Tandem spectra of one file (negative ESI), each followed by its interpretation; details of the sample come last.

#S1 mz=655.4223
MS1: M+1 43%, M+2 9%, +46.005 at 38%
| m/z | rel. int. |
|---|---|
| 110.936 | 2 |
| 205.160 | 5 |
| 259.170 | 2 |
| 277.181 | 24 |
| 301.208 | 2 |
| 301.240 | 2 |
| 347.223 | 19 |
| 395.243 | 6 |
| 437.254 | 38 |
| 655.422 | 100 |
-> [M-H]- of C39H60O8; a weak lead is CC(C)(C)c1cc(CCC(=O)OCC(CO)(CO)COC(=O)CCc2cc(C(C)(C)C)c(O)c(C(C)(C)C)c2)cc(C(C)(C)C)c1O or something close to it. Likely class: Benzene and substituted derivatives. It comes off at 303 s. Energy setting: 25.
Ranked candidates for C39H60O8 [M-H]-: 38% CC(C)(C)c1cc(CCC(=O)OCC(CO)(CO)COC(=O)CCc2cc(C(C)(C)C)c(O)c(C(C)(C)C)c2)cc(C(C)(C)C)c1O; 62% none of these
Fragment ions: 205.160 C14H21O-; 259.170 C17H23O2-; 277.181 C17H25O3-; 347.223 C21H31O4-; 395.243 C22H35O6-; 437.254 C24H37O7-; 655.422 precursor

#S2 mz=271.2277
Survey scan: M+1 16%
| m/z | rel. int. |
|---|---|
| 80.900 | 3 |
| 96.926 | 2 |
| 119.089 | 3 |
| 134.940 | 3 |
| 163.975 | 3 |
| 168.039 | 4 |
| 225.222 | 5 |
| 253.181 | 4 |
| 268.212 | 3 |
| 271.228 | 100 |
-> Composition C16H31O3-; not identified further. A better scan would help confirm this. It comes off at 304 s. Energy setting: 25.

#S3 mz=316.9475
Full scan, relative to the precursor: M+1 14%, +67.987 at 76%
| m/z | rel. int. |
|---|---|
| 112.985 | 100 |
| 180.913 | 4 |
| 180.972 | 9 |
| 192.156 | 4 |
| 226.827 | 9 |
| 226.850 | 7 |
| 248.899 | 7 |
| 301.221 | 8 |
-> Reads as inorganic or metal-containing ion. It comes off at 306 s. Energy setting: 25.

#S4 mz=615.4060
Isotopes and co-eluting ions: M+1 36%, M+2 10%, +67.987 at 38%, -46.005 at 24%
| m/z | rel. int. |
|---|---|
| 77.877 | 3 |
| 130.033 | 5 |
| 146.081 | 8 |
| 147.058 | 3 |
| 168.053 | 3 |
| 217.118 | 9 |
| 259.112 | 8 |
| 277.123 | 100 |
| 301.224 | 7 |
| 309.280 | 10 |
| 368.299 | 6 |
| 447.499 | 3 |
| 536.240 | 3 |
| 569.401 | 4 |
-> Tentative composition C32H59N2O7S-. It comes off at 309 s. Energy setting: 25.
Fragment ions: 130.033 C5H8NOS-; 217.118 C9H17N2O4-; 309.280 C20H37O2-; 368.299 C22H42NOS-

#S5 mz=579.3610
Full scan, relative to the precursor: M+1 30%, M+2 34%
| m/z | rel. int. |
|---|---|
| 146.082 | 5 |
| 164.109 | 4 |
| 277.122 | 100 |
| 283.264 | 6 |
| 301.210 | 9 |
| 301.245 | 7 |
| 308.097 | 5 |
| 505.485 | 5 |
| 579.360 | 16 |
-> Likely formula C29H56N2O5S ([M+Cl]-, ion C29H56ClN2O5S-). It comes off at 310 s. Energy setting: 25.
Ranked candidates for C29H56N2O5S [M+Cl]-: 22% CCCCCCCCCCCCCCCCCC(=O)SCCNC(=O)CCNC(=O)C(O)C(C)(C)CO (in silico); 78% none of these
Fragment ions: 146.082 C6H12NO3-; 283.264 C18H35O2-; 579.360 precursor

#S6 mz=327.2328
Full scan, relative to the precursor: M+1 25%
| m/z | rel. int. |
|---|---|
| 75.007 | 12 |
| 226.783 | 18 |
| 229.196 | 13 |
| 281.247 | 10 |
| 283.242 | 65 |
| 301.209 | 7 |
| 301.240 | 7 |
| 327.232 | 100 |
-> Tentative composition C22H31O2-. Possibly formed in the source. It comes off at 311 s. Energy setting: 25.
Fragment ions: 229.196 C17H25- (loss of C5H6O2); 283.242 C21H31- (loss of CO2); 327.232 precursor

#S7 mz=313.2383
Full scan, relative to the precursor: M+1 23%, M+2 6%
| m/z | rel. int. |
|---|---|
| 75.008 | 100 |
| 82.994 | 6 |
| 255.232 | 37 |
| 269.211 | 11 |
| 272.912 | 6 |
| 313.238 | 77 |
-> Likely formula C18H34O4 ([M-H]-, ion C18H33O4-). It comes off at 313 s. Energy setting: 25.

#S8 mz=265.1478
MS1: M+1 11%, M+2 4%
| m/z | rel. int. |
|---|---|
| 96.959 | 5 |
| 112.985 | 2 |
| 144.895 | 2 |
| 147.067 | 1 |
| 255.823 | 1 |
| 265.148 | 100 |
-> Composition C12H25O4S-; not identified further. A better scan would help confirm this. It comes off at 315 s. Energy setting: 25.

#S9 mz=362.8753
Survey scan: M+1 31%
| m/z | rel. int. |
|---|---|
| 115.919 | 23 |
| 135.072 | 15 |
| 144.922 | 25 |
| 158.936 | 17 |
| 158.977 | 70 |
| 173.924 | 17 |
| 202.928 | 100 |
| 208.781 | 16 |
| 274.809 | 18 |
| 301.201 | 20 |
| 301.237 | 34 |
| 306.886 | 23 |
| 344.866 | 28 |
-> Reads as inorganic or metal-containing ion. It comes off at 320 s. Energy setting: 25.

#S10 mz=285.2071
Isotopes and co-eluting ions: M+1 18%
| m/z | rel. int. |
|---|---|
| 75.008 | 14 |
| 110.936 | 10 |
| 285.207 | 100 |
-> Composition C16H29O4-; not identified further. A better scan would help confirm this. It comes off at 320 s. Energy setting: 25.

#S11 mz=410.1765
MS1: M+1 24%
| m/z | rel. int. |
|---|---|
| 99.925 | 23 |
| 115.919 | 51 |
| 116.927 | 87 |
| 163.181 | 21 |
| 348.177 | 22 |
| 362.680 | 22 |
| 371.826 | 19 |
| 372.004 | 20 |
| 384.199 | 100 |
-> Reads as iron adduct ion (FeC17H37NO4Cl-). It comes off at 321 s. Energy setting: 25.

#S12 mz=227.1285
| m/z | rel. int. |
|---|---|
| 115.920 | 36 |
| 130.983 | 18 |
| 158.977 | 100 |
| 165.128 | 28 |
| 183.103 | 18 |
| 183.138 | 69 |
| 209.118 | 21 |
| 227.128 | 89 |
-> Composition C12H19O4-; not identified further. The spectrum may be mixed. It comes off at 322 s. Energy setting: 25.

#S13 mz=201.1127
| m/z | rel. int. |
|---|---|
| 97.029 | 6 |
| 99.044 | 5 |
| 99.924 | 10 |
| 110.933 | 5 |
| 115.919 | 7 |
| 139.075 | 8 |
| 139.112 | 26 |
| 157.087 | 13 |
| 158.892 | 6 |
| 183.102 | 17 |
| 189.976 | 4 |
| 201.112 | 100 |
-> Likely formula C10H18O4 ([M-H]-, ion C10H17O4-). A better scan would help confirm this. The spectrum may be mixed. It comes off at 323 s. Energy setting: 25.
Ranked candidates for C10H18O4 [M-H]-: 13% Sebacic acid, O=C(O)CCCCCCCCC(=O)O; 87% none of these
Fragment ions: 97.029 C5H5O2-; 139.075 C8H11O2- (loss of C2H6O2); 139.112 C9H15O- (loss of CH2O3); 157.087 C8H13O3- (loss of C2H4O); 183.102 C10H15O3- (loss of H2O); 201.112 precursor

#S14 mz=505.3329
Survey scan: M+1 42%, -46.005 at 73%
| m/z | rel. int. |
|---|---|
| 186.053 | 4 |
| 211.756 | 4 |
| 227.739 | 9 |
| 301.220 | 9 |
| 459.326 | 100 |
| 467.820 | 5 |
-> Composition C33H45O4-; not identified further. A better scan would help confirm this. It comes off at 324 s. Energy setting: 25.
Fragment ions: 459.326 C32H43O2- (loss of CH2O2)

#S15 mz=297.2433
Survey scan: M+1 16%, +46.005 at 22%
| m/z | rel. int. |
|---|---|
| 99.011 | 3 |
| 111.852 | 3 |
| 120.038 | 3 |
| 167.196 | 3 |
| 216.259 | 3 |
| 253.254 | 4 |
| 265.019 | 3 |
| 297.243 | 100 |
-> Tentative composition C18H33O3-. It comes off at 327 s. Energy setting: 25.

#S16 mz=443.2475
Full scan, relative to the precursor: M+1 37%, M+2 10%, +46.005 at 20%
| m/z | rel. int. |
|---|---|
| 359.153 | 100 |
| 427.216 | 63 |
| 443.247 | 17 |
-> Tentative composition C23H39O6S-. Another ion of the same compound would help confirm this. It comes off at 330 s. Energy setting: 25.
Fragment ions: 359.153 C17H27O6S- (loss of C6H12); 427.216 C22H35O6S- (loss of CH4); 443.247 precursor

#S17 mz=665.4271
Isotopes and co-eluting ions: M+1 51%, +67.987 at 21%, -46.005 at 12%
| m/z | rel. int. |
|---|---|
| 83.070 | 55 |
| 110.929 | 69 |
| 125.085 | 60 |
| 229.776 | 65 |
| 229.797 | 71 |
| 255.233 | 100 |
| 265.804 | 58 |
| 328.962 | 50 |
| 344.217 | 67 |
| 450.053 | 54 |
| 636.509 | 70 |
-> Tentative composition C37H61O10-. A better scan would help confirm this. Some main peaks are unassigned, so the spectrum may be mixed. It comes off at 330 s. Energy setting: 25.

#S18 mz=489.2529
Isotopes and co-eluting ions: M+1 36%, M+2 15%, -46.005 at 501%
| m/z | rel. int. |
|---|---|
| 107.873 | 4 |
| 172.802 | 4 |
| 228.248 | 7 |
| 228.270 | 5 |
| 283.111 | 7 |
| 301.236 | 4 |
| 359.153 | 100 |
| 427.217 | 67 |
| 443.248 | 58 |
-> Tentative composition C24H41O8S-. A better scan would help confirm this. It comes off at 331 s. Energy setting: 25.
Fragment ions: 359.153 C17H27O6S-; 443.248 C23H39O6S- (loss of CH2O2)

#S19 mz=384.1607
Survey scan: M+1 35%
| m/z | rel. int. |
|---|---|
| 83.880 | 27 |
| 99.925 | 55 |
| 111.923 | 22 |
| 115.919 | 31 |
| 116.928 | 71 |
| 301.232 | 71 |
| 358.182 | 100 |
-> Reads as iron adduct ion (FeC18H32O5-). It comes off at 331 s. Energy setting: 25.

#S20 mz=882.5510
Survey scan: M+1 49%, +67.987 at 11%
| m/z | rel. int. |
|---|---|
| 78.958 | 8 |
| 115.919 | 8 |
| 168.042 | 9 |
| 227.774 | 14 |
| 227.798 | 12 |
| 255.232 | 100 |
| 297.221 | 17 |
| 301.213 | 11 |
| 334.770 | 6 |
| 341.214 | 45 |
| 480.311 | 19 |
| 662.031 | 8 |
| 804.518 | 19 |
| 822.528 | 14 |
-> Likely the lipid PC 38:6;O2 (C46H80NO10P, [M+HCOO]-). It comes off at 334 s. Energy setting: 25.
Fragment ions: 168.042 C4H11NO4P-; 255.232 C16H31O2-; 297.221 C21H29O-; 341.214 C25H27N-•; 480.311 C30H42NO4-; 804.518 C45H75NO9P- (loss of C2H6O3); 822.528 C45H77NO10P- (loss of C2H4O2)

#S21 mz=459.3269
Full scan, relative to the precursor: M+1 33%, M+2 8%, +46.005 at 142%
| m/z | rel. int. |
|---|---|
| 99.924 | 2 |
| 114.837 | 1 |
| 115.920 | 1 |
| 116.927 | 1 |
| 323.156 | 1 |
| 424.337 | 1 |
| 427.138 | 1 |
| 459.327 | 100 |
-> Tentative composition C32H43O2-. Another ion of the same compound would help confirm this. It comes off at 336 s. Energy setting: 25.

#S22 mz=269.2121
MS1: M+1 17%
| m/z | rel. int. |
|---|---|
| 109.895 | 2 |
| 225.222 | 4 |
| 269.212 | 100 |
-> Tentative composition C16H29O3-. A better scan would help confirm this. It comes off at 336 s. Energy setting: 25.
Fragment ions: 225.222 C15H29O- (loss of CO2); 269.212 precursor

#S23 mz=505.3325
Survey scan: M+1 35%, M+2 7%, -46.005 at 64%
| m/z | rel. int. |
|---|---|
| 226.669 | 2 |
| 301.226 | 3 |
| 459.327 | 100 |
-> Composition C33H45O4-; not identified further. It comes off at 337 s. Energy setting: 25.
Fragment ions: 459.327 C32H43O2- (loss of CH2O2)

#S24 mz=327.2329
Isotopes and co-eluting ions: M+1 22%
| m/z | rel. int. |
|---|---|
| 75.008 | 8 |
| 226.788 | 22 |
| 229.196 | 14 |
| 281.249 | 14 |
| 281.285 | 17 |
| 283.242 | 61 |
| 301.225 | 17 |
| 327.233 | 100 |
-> Tentative composition C22H31O2-. Possibly formed in the source. It comes off at 339 s. Energy setting: 25.

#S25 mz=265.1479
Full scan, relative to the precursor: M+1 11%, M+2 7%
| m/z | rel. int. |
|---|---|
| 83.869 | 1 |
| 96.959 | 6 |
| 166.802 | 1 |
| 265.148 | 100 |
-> Tentative composition C12H25O4S-. It comes off at 343 s. Energy setting: 25.

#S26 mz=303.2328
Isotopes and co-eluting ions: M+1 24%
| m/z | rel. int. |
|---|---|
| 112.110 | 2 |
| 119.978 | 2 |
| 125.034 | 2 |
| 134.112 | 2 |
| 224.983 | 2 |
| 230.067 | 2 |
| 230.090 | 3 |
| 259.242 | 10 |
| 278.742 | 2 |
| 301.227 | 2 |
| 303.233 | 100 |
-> Tentative composition C20H31O2-. Possibly formed in the source. It comes off at 343 s. Energy setting: 25.

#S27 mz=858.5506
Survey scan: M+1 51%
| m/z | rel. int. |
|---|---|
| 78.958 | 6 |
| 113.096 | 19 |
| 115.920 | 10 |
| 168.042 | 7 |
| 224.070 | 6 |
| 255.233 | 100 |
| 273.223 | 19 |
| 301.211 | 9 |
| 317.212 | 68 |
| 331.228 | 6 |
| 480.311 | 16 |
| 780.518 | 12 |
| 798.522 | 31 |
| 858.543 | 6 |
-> Likely the lipid PC 36:4;O2 (C44H80NO10P, [M+HCOO]-). It comes off at 345 s. Energy setting: 25.
Fragment ions: 113.096 C7H13O-; 168.042 C4H11NO4P-; 224.070 C7H15NO5P-; 255.233 C16H31O2-; 273.223 C19H29O-; 317.212 C20H29O3-; 331.228 C21H31O3-; 780.518 C43H75NO9P- (loss of C2H6O3); 858.543 precursor

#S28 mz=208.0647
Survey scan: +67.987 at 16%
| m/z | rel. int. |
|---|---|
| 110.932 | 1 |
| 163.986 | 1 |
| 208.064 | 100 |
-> Tentative composition C7H14NO4S-. A better scan would help confirm this. It comes off at 346 s. Energy setting: 25.

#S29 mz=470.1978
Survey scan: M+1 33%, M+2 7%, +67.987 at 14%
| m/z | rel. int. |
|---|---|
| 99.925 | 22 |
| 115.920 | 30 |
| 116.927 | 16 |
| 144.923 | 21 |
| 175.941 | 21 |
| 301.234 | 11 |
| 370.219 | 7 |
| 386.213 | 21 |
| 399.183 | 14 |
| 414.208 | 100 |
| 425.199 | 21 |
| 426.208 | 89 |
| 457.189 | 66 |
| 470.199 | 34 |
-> Tentative composition C29H28NO5-. It comes off at 349 s. Energy setting: 25.
Fragment ions: 386.213 C26H28NO2- (loss of C3O3); 399.183 C26H25NO3-•; 414.208 C27H28NO3- (loss of C2O2); 425.199 C28H27NO3-•; 426.208 C28H28NO3- (loss of CO2); 457.189 C28H27NO5-•; 470.199 precursor

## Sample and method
Acquired on: Thermo Q Exactive Plus Orbitrap
Method: negative mode, reversed phase C18
Run type: pooled QC
This injection: material: Liver; chromatography: Reversed phase; ACQUITY UPLC CSH C18 (100 x 2.1mm,1.7um)
Study: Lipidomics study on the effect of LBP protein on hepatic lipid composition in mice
